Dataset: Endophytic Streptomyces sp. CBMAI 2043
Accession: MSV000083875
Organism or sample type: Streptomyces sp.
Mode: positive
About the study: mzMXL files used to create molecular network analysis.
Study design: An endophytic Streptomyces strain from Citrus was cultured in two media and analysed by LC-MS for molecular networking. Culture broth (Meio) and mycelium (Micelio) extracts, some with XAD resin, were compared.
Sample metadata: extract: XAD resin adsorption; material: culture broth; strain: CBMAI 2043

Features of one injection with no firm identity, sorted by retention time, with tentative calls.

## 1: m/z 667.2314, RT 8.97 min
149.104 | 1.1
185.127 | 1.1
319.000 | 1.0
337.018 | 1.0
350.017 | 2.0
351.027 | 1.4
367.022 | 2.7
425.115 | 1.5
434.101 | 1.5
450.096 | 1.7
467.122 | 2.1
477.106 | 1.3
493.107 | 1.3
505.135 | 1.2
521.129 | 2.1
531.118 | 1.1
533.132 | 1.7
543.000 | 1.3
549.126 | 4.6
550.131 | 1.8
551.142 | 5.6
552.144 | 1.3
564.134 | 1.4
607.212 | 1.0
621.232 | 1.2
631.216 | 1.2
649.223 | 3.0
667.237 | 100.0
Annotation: Neutral losses: 2 H2O to 631.216, CH2O2 to 621.232.

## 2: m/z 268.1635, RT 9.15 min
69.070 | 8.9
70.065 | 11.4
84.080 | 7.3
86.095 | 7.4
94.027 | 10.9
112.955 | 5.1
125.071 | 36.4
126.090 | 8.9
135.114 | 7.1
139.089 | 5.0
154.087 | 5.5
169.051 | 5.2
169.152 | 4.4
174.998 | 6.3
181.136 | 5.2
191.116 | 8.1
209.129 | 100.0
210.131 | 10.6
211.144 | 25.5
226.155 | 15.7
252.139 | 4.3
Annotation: Best ion formula, uncertain: C13H22N3O3+. Confidence 0.87.
Fragment ions: 69.070 C5H9+; 70.065 C4H8N+; 84.080 C5H10N+; 125.071 C6H9N2O+; 154.087 C8H12NO2+; 209.129 C11H17N2O2+ (loss of C2H5NO); 211.144 C11H19N2O2+ (loss of C2H3NO); 226.155 C11H20N3O2+ (loss of C2H2O)

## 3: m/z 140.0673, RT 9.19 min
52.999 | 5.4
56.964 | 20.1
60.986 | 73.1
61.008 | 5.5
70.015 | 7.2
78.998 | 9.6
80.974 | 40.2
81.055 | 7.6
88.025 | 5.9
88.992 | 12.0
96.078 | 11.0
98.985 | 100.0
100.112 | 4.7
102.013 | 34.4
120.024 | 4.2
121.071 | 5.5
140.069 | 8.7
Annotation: Best ion formula, uncertain: C5H11NNaO2+. The call may need more than this one scan. Much of the strong signal is not assigned to this ion.
